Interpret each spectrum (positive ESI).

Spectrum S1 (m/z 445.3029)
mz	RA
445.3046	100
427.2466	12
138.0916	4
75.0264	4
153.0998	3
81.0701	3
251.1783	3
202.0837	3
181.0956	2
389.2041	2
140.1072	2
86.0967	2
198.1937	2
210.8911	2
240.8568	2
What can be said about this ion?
Small ions: 140.1072 C8H14NO+, 138.0916 C8H12NO+, 86.0967 C5H12N+, 81.0701 C6H9+. Possible markers: 86.0967 (leucine or isoleucine immonium). No formula scored well. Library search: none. Retention 290 s.

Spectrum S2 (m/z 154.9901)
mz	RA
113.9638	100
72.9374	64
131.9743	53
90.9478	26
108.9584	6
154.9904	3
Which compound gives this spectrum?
Likely inorganic or metal-containing ion. Estimated probability 0.80. Retention 282 s.

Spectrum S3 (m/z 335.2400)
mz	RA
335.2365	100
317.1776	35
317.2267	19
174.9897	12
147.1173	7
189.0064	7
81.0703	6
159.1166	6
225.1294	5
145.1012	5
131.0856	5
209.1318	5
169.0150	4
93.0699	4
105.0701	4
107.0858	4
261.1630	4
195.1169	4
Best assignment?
Small ions: 159.1166 C12H15+, 147.1173 C11H15+, 145.1012 C11H13+, 131.0856 C10H11+, 107.0858 C8H11+, 105.0701 C8H9+, 93.0699 C7H9+, 81.0703 C6H9+. No formula scored well. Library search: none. Retention 290 s.

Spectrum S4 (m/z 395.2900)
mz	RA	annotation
395.2932	100	precursor
211.1490	64	C16H19+
129.0704	38	C10H9+
209.1331	21	C16H17+
81.0701	20	C6H9+
95.0856	20	C7H11+
100.0759	12	C5H10NO+
253.1955	11	C19H25+
313.2161	11	C21H29O2+ loss of CH10N2O2
145.1011	11	C11H13+
119.0856	9	C9H11+
197.1317	9	C15H17+
155.0864	9	C12H11+
377.2808	9	C22H37N2O3+ loss of H2O
93.0702	9	C7H9+
157.1010	8	C12H13+
252.1871	7	C19H24+•
159.1163	7	C12H15+
Annotation?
C22H39N2O4+; most likely C22H38N2O4 as [M+H]+. No structure assigned. This scan alone may not settle the call. Estimated probability 0.77. Retention 287 s.

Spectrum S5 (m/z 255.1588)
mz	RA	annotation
195.1382	100	C12H19O2+ loss of C2H4O2
109.1013	18	C8H13+
224.1240	14
215.1196	13
139.0753	13	C8H11O2+
149.1332	11	C11H17+
151.1483	10	C11H19+
223.1174	9
167.1431	8	C11H19O+ loss of C3H4O3
214.1122	8
57.0704	8	C4H9+
95.0859	7	C7H11+
125.0963	7	C8H13O+
81.0701	4	C6H9+
137.0963	4	C9H13O+
193.1588	4
255.1583	4	precursor
232.1223	3
Which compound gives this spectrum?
C14H23O4+; most likely C14H22O4 as [M+H]+. No structure assigned. Estimated probability 0.86. Retention 286 s.

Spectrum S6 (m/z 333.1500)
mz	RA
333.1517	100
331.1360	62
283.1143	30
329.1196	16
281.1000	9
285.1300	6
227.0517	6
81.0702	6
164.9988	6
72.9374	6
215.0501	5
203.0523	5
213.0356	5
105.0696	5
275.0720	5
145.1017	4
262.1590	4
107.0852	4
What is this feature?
Small ions: 145.1017 C11H13+, 107.0852 C8H11+, 105.0696 C8H9+, 81.0702 C6H9+. No formula scored well. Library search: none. Retention 290 s.

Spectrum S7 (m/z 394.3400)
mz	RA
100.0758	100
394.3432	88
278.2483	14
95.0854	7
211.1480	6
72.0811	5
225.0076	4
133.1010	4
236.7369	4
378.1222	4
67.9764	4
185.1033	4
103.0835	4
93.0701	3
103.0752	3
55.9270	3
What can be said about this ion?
Small ions: 100.0758 C5H10NO+, 95.0854 C7H11+, 72.0811 C4H10N+. No formula scored well. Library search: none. Retention 292 s.

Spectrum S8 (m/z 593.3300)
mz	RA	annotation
180.1022	100	C10H14NO2+
303.1704	35	C17H23N2O3+
124.0759	11	C7H10NO+
301.1073	5
181.1056	5
344.1744	4
343.1652	4
468.2518	3
Annotation?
[M+H]+ of C33H44N4O6; best candidate, uncertain: Urobilinogen, CCC1=C(C)C(Cc2[nH]c(Cc3[nH]c(CC4NC(=O)C(C)=C4CC)c(C)c3CCC(=O)O)c(CCC(=O)O)c2C)NC1=O. Likely class: Tetrapyrroles and derivatives. Estimated probability 0.70. Retention 298 s.
Candidates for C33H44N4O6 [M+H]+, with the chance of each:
Urobilinogen, CCC1=C(C)C(Cc2[nH]c(Cc3[nH]c(CC4NC(=O)C(C)=C4CC)c(C)c3CCC(=O)O)c(CCC(=O)O)c2C)NC1=O 0.70
CCC1=C(C)C(Cc2[nH]c(Cc3[nH]c(CC4NC(=O)C(CC)=C4C)c(C)c3CCC(=O)O)c(CCC(=O)O)c2C)NC1=O 0.06
none of these 0.24

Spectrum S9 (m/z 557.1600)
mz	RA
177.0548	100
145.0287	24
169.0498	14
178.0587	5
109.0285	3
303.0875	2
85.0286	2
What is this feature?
Ranked ion formulas (unconfirmed): C23H29N2O14+ (96% of fragment height). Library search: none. Retention 285 s.

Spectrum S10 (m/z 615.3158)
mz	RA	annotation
313.1522	100
202.0841	79	C10H13NNaO2+
325.1526	33	C17H22N2NaO3+
146.0579	10	C7H9NNaO+
314.1556	8
86.0966	6	C5H12N+
59.0496	4
281.1611	4
615.3162	3	precursor
188.0691	3
184.0737	3
131.0705	2
120.0811	2
203.0882	2
What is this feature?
Likely Urobilinogen, CCC1=C(C)C(Cc2[nH]c(Cc3[nH]c(CC4NC(=O)C(C)=C4CC)c(C)c3CCC(=O)O)c(CCC(=O)O)c2C)NC1=O (C33H44N4O6, [M+Na]+). Likely class: Tetrapyrroles and derivatives. Estimated probability 0.73. Retention 300 s.
Candidates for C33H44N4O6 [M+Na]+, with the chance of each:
Urobilinogen, CCC1=C(C)C(Cc2[nH]c(Cc3[nH]c(CC4NC(=O)C(C)=C4CC)c(C)c3CCC(=O)O)c(CCC(=O)O)c2C)NC1=O 0.73
CCC1=C(C)C(Cc2[nH]c(Cc3[nH]c(CC4NC(=O)C(CC)=C4C)c(C)c3CCC(=O)O)c(CCC(=O)O)c2C)NC1=O 0.08
none of these 0.19

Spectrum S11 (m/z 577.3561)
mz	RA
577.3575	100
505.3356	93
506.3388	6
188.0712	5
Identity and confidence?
[M+Na]+ of C27H54O11; best candidate, uncertain: CCCCCCCCOCCOCCOCCOCCOCCOCCOCCOCCOCCC(=O)O. Estimated probability 0.50. Retention 295 s.
Candidates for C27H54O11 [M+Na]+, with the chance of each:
CCCCCCCCOCCOCCOCCOCCOCCOCCOCCOCCOCCC(=O)O 0.50
none of these 0.50

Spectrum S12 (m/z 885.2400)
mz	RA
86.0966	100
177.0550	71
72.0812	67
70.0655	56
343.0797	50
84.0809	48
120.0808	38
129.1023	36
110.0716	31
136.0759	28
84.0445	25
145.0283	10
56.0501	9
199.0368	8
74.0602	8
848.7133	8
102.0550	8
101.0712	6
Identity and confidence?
Small ions: 136.0759 C8H10NO+, 129.1023 C6H13N2O+, 120.0808 C8H10N+, 110.0716 C5H8N3+, 102.0550 C4H8NO2+, 101.0712 C4H9N2O+, 86.0966 C5H12N+, 84.0809 C5H10N+, 84.0445 C4H6NO+, 74.0602 C3H8NO+, 72.0812 C4H10N+, 70.0655 C4H8N+, 56.0501 C3H6N+. Possible markers: 136.0759 (tyrosine immonium), 120.0808 (phenylalanine immonium), 110.0716 (histidine immonium). No formula scored well. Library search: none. Retention 286 s.

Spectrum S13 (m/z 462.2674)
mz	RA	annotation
126.0221	100	C2H8NO3S+
337.2529	79	C24H33O+
462.2655	56	precursor
319.2424	45	C24H31+
209.1331	40	C16H17+
227.1438	38	C16H19O+
208.0639	30	C7H14NO4S+
199.1487	24	C15H19+
159.1168	24	C12H15+
75.0266	23	C3H7S+
227.1787	17	C17H23+
213.1639	15	C16H21+
133.1013	15	C10H13+
185.1329	14	C14H17+
81.0702	13	C6H9+
157.1014	12	C12H13+
95.0856	11	C7H11+
107.0858	11	C8H11+
Identity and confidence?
Best ion formula, uncertain: C26H40NO4S+. May be an in-source fragment. Estimated probability 0.64. Retention 285 s.

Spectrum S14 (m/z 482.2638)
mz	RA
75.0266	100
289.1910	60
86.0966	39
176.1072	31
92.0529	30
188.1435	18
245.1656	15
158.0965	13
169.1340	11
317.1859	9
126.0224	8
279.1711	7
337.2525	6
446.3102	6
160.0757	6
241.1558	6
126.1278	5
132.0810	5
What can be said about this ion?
Small ions: 169.1340 C9H17N2O+, 158.0965 C11H12N+, 132.0810 C9H10N+, 126.1278 C8H16N+, 86.0966 C5H12N+. Possible markers: 86.0966 (leucine or isoleucine immonium). No formula scored well. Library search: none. Retention 289 s.

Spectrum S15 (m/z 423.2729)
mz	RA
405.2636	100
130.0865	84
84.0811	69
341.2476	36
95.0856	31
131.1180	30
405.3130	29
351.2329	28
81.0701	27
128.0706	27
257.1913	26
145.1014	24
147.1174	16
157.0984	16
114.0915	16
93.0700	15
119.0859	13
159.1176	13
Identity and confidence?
Mass differences fit H2O to 405.2636. Small ions: 159.1176 C12H15+, 147.1174 C11H15+, 145.1014 C11H13+, 131.1180 C6H15N2O+, 130.0865 C6H12NO2+, 128.0706 C6H10NO2+, 119.0859 C9H11+, 114.0915 C6H12NO+, 95.0856 C7H11+, 93.0700 C7H9+, 84.0811 C5H10N+, 81.0701 C6H9+. Possible markers: 84.0811 (lysine or pipecolate immonium). No formula scored well. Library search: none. Retention 291 s.

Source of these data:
Organism: Mus musculus
Mass spectrometer: Q Exactive
Method: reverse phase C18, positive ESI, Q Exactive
Extract: methanol-water (1:1)
Data set: ABX 3D Mouse Plates 1-16
